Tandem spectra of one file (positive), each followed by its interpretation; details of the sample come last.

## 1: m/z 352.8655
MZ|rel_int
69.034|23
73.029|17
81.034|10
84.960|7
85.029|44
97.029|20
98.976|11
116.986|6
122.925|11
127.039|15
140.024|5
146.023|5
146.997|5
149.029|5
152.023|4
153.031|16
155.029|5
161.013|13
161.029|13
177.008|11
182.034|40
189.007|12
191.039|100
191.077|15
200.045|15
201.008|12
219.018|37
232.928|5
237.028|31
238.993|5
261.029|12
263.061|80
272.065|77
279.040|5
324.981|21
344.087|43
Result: By mass alone: 127.039 C6H7O3+, 97.029 C5H5O2+, 85.029 C4H5O2+, 81.034 C5H5O+, 73.029 C3H5O2+. No confident formula. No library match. It comes off at 37 s.

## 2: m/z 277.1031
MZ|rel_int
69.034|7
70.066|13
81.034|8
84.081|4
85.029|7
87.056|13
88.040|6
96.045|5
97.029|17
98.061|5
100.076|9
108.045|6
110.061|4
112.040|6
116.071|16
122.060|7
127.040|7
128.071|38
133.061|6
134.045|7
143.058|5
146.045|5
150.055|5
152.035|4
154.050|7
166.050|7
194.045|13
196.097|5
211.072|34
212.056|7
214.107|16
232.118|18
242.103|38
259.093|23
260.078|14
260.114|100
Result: Composition C10H17N2O7+; not identified further. It comes off at 42 s.
Peak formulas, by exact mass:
  69.034 C4H5O+
  70.066 C4H8N+
  81.034 C5H5O+
  84.081 C5H10N+
  85.029 C4H5O2+
  87.056 C3H7N2O+
  88.040 C3H6NO2+
  96.045 C5H6NO+
  97.029 C5H5O2+
  98.061 C5H8NO+
  100.076 C5H10NO+
  108.045 C6H6NO+
  110.061 C6H8NO+
  112.040 C5H6NO2+
  116.071 C5H10NO2+
  122.060 C7H8NO+
  127.040 C6H7O3+
  128.071 C6H10NO2+
  133.061 C4H9N2O3+
  134.045 C4H8NO4+
  146.045 C5H8NO4+
  150.055 C8H8NO2+
  152.035 C7H6NO3+
  154.050 C7H8NO3+
  166.050 C8H8NO3+
  194.045 C9H8NO4+ (CH9NO3 lost)
  211.072 C9H11N2O4+ (CH6O3 lost)
  212.056 C9H10NO5+ (CH7NO2 lost)
  259.093 C10H15N2O6+ (H2O lost)
  260.078 C10H14NO7+ (NH3 lost)

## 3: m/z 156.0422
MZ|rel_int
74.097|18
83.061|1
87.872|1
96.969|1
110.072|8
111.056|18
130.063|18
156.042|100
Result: No confident formula. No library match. It comes off at 41 s.

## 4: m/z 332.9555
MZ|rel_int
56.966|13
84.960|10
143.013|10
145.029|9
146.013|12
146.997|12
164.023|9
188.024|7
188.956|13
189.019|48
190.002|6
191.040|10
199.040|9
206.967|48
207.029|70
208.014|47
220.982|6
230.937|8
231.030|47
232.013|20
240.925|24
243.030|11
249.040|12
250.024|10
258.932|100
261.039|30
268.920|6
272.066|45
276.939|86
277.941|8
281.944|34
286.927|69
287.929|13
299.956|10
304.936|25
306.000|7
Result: Reads as inorganic or metal-containing ion. It comes off at 37 s.

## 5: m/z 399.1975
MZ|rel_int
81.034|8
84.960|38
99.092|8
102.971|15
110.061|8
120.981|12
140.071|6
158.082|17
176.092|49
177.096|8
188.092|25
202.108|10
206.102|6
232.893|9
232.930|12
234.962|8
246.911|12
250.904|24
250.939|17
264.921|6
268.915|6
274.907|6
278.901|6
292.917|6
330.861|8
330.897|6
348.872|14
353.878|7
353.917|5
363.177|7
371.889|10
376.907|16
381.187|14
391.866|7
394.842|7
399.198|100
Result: Neutral losses: 2 H2O to 363.177. By mass alone: 158.082 C7H12NO3+, 140.071 C7H10NO2+, 110.061 C6H8NO+, 99.092 C5H11N2+, 81.034 C5H5O+. No confident formula. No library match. It comes off at 35 s.

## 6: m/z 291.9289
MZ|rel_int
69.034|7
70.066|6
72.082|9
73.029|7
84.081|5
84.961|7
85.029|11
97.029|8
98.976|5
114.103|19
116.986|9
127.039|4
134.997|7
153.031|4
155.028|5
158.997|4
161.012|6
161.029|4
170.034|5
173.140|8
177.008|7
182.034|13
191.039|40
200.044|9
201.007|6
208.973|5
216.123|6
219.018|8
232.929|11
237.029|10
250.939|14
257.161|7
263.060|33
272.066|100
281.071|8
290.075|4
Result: By mass alone: 85.029 C4H5O2+, 84.081 C5H10N+, 73.029 C3H5O2+, 69.034 C4H5O+. No confident formula. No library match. It comes off at 37 s.

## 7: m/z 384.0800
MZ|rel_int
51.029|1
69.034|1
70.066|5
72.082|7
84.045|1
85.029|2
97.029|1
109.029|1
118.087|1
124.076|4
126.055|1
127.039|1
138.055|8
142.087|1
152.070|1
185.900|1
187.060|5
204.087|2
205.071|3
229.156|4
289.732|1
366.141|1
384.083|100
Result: By mass alone: 142.087 C7H12NO2+, 138.055 C7H8NO2+, 127.039 C6H7O3+, 126.055 C6H8NO2+, 124.076 C7H10NO+, 118.087 C5H12NO2+, 109.029 C6H5O2+, 97.029 C5H5O2+, 85.029 C4H5O2+, 70.066 C4H8N+, 69.034 C4H5O+. No confident formula. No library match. It comes off at 41 s.

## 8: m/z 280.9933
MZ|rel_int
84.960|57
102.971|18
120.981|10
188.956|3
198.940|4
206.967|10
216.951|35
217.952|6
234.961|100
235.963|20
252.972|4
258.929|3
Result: Reads as inorganic or metal-containing ion. It comes off at 34 s.

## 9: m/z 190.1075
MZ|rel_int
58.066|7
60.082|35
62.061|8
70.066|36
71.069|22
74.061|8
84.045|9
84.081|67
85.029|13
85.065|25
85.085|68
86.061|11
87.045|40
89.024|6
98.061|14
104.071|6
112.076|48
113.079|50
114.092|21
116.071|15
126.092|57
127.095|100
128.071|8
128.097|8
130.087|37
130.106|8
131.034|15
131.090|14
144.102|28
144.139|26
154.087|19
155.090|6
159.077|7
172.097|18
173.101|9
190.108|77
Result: Composition C8H16NO4+; not identified further. It comes off at 44 s.
Peak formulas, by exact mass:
  58.066 C3H8N+
  60.082 C3H10N+
  62.061 C2H8NO+
  70.066 C4H8N+
  74.061 C3H8NO+
  84.045 C4H6NO+
  84.081 C5H10N+
  85.029 C4H5O2+
  85.065 C5H9O+
  86.061 C4H8NO+
  87.045 C4H7O2+
  89.024 C3H5O3+
  98.061 C5H8NO+ (C3H8O3 lost)
  104.071 C4H10NO2+ (C4H6O2 lost)
  112.076 C6H10NO+ (C2H6O3 lost)
  114.092 C6H12NO+ (C2H4O3 lost)
  116.071 C5H10NO2+ (C3H6O2 lost)
  126.092 C7H12NO+ (CH2O2 + H2O lost)
  128.071 C6H10NO2+ (C2H6O2 lost)
  130.087 C6H12NO2+ (C2H4O2 lost)
  131.034 C5H7O4+ (C3H9N lost)
  144.102 C7H14NO2+ (CH2O2 lost)
  154.087 C8H12NO2+ (2 H2O lost)
  172.097 C8H14NO3+ (H2O lost)
  190.108 precursor

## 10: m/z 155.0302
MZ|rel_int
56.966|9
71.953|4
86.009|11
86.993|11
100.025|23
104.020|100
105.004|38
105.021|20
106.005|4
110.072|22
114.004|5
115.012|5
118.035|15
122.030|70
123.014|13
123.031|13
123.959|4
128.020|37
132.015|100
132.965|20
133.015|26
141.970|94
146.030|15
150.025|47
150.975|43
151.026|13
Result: Neutral losses: HCN to 128.020. No confident formula. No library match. It comes off at 36 s.

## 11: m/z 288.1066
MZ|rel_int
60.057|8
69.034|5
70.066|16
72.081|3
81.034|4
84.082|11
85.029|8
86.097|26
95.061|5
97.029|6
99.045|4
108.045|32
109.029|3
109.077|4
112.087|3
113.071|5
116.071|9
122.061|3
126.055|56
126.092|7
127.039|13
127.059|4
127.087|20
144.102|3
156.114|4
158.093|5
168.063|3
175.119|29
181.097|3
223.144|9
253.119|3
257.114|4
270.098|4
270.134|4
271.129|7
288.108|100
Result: By mass alone: 158.093 C6H12N3O2+, 156.114 C7H14N3O+, 144.102 C7H14NO2+, 127.087 C6H11N2O+, 127.039 C6H7O3+, 126.092 C7H12NO+, 126.055 C6H8NO2+, 122.061 C7H8NO+, 116.071 C5H10NO2+, 113.071 C5H9N2O+, 112.087 C5H10N3+, 109.077 C6H9N2+, 109.029 C6H5O2+, 108.045 C6H6NO+, 99.045 C5H7O2+, 97.029 C5H5O2+, 95.061 C5H7N2+, 86.097 C5H12N+, 85.029 C4H5O2+, 84.082 C5H10N+, 81.034 C5H5O+, 72.081 C4H10N+. No confident formula. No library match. It comes off at 44 s.

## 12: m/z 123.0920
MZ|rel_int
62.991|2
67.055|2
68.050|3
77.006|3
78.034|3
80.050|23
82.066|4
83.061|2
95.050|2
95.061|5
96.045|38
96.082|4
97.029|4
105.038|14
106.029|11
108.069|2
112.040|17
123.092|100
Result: Ion formula probably C7H11N2+. The call may need more than this one scan. It comes off at 46 s.

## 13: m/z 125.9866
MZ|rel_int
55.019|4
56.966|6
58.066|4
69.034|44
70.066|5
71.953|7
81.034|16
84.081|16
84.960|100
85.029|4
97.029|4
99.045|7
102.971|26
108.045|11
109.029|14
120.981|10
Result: Reads as calcium adduct ion (CaC3H4NO2+). It comes off at 39 s.

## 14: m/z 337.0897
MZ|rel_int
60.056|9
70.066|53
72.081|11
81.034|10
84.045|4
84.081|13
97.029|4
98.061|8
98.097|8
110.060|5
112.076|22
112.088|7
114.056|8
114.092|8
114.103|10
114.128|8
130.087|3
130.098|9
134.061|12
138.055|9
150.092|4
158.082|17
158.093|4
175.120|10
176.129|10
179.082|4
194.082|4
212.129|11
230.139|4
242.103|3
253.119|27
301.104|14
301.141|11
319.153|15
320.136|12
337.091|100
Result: By mass alone: 158.093 C6H12N3O2+, 158.082 C7H12NO3+, 150.092 C9H12NO+, 138.055 C7H8NO2+, 130.098 C5H12N3O+, 114.128 C7H16N+, 114.103 C5H12N3+, 114.092 C6H12NO+, 114.056 C5H8NO2+, 112.088 C5H10N3+, 112.076 C6H10NO+, 110.060 C6H8NO+, 98.097 C6H12N+, 98.061 C5H8NO+, 97.029 C5H5O2+, 84.081 C5H10N+, 84.045 C4H6NO+, 81.034 C5H5O+, 72.081 C4H10N+. No confident formula. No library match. It comes off at 45 s.

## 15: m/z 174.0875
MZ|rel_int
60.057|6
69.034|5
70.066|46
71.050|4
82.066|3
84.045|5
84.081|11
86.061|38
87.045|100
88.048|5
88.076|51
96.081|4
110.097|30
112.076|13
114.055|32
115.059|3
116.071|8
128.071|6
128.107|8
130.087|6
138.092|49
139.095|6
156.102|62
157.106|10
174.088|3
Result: Likely formula C6H11N3O3 ([M+H]+, ion C6H12N3O3+). It comes off at 45 s.
Structure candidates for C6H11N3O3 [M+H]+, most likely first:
  2-oxoarginine, N=C(N)NCCCC(=O)C(=O)O, p=26%
  not listed, p=74%
Peak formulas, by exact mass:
  69.034 C4H5O+
  70.066 C4H8N+
  71.050 C4H7O+
  84.045 C4H6NO+ (C2H6N2O2 lost)
  84.081 C5H10N+ (CH2N2O3 lost)
  86.061 C4H8NO+ (C2H4N2O2 lost)
  87.045 C4H7O2+ (C2H5N3O lost)
  88.076 C4H10NO+ (C2H2N2O2 lost)
  114.055 C5H8NO2+ (CH4N2O lost)
  116.071 C5H10NO2+ (CH2N2O lost)
  174.088 precursor

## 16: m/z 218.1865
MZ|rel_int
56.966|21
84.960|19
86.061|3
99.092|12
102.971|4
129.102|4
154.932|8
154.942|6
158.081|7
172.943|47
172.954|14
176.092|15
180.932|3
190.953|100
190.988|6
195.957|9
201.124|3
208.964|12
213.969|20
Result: By mass alone: 99.092 C5H11N2+. No confident formula. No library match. It comes off at 36 s.

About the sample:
Organism: Cyrtopodium glutiniferum
Instrument: Q Exactive Plus
Preparation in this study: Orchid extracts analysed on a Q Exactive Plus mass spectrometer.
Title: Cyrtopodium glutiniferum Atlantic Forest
